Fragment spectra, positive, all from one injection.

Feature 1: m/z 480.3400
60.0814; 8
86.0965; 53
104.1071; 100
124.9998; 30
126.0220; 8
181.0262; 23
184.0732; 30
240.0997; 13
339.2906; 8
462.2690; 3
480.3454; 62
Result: By mass alone: 104.1071 C5H14NO+, 86.0965 C5H12N+, 60.0814 C3H10N+. Eluted at 397 s.

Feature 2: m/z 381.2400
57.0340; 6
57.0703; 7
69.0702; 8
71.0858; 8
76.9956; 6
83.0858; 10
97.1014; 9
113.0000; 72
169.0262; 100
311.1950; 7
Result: By mass alone: 97.1014 C7H13+, 83.0858 C6H11+, 71.0858 C5H11+, 69.0702 C5H9+, 57.0703 C4H9+. Ranked ion formulas (unconfirmed): C18H38O6P+ (score 0.70, explains 87%); C23H34NaO3+ (score 0.11, explains 87%). If right, neutral C18H37O6P, [M+H]+. Eluted at 397 s.

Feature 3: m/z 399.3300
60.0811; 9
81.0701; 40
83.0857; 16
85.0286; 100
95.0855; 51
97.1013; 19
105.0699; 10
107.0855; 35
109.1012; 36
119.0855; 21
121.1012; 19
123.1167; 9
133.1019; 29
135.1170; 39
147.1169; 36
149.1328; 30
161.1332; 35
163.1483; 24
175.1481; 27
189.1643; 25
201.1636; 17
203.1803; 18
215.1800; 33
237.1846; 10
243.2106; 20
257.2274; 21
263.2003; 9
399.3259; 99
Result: By mass alone: 147.1169 C11H15+, 135.1170 C10H15+, 95.0855 C7H11+, 85.0286 C4H5O2+, 81.0701 C6H9+. Ranked ion formulas (unconfirmed): C24H47O2S+ (score 0.17, explains 92%). Eluted at 399 s.

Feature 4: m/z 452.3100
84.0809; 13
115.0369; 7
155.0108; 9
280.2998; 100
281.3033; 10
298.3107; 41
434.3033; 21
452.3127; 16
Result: By mass alone: 84.0809 C5H10N+. Ranked ion formulas (unconfirmed): C24H42N3O5+ (score 0.27, explains 75%). Eluted at 400 s.

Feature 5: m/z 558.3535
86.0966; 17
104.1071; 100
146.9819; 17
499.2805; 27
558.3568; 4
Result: Mass differences fit C3H9N to 499.2805. A weak lead: LPC 19:1, C27H54NO7P, [M+Na]+. Estimated probability 0.51. Eluted at 401 s.

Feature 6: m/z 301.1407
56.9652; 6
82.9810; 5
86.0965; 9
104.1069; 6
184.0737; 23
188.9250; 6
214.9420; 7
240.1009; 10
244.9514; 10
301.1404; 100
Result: By mass alone: 104.1069 C5H14NO+, 86.0965 C5H12N+. Eluted at 403 s.

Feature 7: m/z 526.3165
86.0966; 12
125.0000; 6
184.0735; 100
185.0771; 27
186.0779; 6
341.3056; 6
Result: A weak lead: LPS 18:0, C24H48NO9P, [M+H]+. Estimated probability 0.54. Eluted at 404 s.

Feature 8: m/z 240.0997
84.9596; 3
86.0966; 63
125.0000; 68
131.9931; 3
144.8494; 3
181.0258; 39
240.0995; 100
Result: Mass differences fit C3H9N to 181.0258. Tentatively C[N+](C)(C)CCOP(=O)(O)OCCC=O or a related isomer (C8H19NO5P, [M]+). Likely class: Organic phosphoric acids and derivatives. Estimated probability 0.50. Eluted at 405 s.
Possible structures (probability): Glycero-3-phosphocholine, C[N+](C)(C)CCOP(=O)([O-])OCC(O)CO as [M+H-H2O]+, p=30% | C[N+](C)(C)CCOP(=O)(O)OCCC=O as [M]+, p=21% | C[N+](C)(C)CCOP(=O)([O-])OCC1CO1 as [M+H]+, p=6% | 2-oxopropyl 2-(trimethylazaniumyl)ethyl phosphate, CC(=O)COP(=O)([O-])OCC[N+](C)(C)C as [M]+, p=6% | other, p=37%

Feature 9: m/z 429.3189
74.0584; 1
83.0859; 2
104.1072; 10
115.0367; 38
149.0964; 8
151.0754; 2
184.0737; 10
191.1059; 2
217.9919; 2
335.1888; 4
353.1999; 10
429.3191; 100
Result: Best ion formula, uncertain: C22H46NaO6+. This scan alone may not settle the call. Estimated probability 0.88. Eluted at 409 s.

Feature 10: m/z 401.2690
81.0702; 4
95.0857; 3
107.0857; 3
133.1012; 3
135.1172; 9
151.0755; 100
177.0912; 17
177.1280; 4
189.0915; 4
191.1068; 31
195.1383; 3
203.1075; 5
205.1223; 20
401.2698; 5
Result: Tentatively 11'-carboxy-gamma-tocotrienol, CC(=CCCC1(C)CCc2cc(O)c(C)c(C)c2O1)CCC=C(C)CCC(=O)O or a related isomer (C25H36O4, [M+H]+). Likely class: Prenol lipids. Estimated probability 0.52. Eluted at 410 s.
Possible structures for C25H36O4 [M+H]+ (probability): 11'-carboxy-gamma-tocotrienol, CC(=CCCC1(C)CCc2cc(O)c(C)c(C)c2O1)CCC=C(C)CCC(=O)O, p=49% | other, p=51%

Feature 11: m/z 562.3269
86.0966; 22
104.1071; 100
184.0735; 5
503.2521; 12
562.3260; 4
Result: Mass differences fit C3H9N to 503.2521. A weak lead: LPC 18:0, C26H54NO7P, [M+K]+. Estimated probability 0.56. Eluted at 411 s.

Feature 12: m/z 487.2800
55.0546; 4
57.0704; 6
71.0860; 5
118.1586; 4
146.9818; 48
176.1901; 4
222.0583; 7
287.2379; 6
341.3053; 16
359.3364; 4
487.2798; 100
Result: Likely formula C23H45O7P ([M+Na]+, ion C23H45NaO7P+). Estimated probability 0.77. Eluted at 412 s.
Possible structures for C23H45O7P [M+Na]+ (probability): CCCCCCCCCCCCCCCCCC(=O)OCC(O)COP1(=O)OCCO1 (in silico), p=12% | C=COP(=O)(O)OCC(CO)OC(=O)CCCCCCCCCCCCCCCCC, p=8% | other, p=80%

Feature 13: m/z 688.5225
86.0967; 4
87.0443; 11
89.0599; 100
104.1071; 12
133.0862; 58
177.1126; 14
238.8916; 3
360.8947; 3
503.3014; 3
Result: Likely formula C34H70O12 ([M+NH4]+, ion C34H74NO12+). Likely class: Organooxygen compounds. Estimated probability 0.87. Eluted at 414 s.
Possible structures for C34H70O12 [M+NH4]+ (probability): CCCCCCCCCCCCOCCOCCOCCOCCOCCOCCOCCOCCOCCOCCOCCO, p=36% | CCCCCCCCCCC(C)OCCOCCOCCOCCOCCOCCOCCOCCOCCOCCOCCO (in silico), p=4% | other, p=60%

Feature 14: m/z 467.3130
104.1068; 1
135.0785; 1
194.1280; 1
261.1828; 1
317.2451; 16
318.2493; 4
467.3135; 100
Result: Best ion formula, uncertain: C28H44NaO4+. This scan alone may not settle the call. Estimated probability 0.75. Eluted at 415 s.

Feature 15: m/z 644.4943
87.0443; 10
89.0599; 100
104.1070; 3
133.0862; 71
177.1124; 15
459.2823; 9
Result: Likely formula C32H66O11 ([M+NH4]+, ion C32H70NO11+). Likely class: Organooxygen compounds. Estimated probability 0.89. Eluted at 415 s.
Possible structures for C32H66O11 [M+NH4]+ (probability): CCCCCCCCCCCCOCCOCCOCCOCCOCCOCCOCCOCCOCCOCCO, p=37% | CC(C)CC(C)CC(CC(C)C)OCCOCCOCCOCCOCCOCCOCCOCCOCCOCCO, p=6% | CCCCCCCCCCC(C)OCCOCCOCCOCCOCCOCCOCCOCCOCCOCCO (in silico), p=4% | other, p=53%

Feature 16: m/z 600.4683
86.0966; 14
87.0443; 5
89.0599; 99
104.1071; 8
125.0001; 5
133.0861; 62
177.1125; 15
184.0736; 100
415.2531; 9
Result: By mass alone: 133.0861 C6H13O3+, 104.1071 C5H14NO+, 89.0599 C4H9O2+, 86.0966 C5H12N+. Eluted at 416 s.

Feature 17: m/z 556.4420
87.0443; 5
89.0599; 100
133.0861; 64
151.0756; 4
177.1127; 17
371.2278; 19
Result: [M+NH4]+ of C28H58O9; probably Octaethylene glycol monododecyl ether, CCCCCCCCCCCCOCCOCCOCCOCCOCCOCCOCCOCCO or a near isomer. Likely class: Organooxygen compounds. Estimated probability 0.74. Eluted at 417 s.
Possible structures for C28H58O9 [M+NH4]+ (probability): Octaethylene glycol monododecyl ether, CCCCCCCCCCCCOCCOCCOCCOCCOCCOCCOCCOCCO, p=74% | other, p=26%

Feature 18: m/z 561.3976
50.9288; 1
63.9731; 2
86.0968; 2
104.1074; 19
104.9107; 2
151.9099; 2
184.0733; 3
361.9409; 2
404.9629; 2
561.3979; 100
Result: Ion formula C28H58NaO9+; adduct and structure open. Another ion of the same compound would help confirm this. Eluted at 417 s.

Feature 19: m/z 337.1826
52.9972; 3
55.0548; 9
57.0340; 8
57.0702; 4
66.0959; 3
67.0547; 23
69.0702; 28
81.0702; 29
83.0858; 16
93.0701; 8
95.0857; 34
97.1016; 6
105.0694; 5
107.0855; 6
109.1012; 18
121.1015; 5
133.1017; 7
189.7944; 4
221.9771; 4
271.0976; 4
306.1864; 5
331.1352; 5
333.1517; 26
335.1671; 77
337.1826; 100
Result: By mass alone: 109.1012 C8H13+, 95.0857 C7H11+, 81.0702 C6H9+, 69.0702 C5H9+, 67.0547 C5H7+. Ranked ion formulas (unconfirmed): C19H29O3S+ (score 0.65, explains 81%). Eluted at 418 s.

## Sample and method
Organism: Mus musculus
MS platform: Q Exactive
Study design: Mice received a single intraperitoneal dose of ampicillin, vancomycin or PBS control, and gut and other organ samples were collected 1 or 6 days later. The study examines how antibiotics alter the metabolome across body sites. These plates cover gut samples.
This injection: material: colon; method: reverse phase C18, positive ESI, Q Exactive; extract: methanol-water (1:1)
Project: ABX 3D Mouse Plates 1-16
Tags: 3DMouse
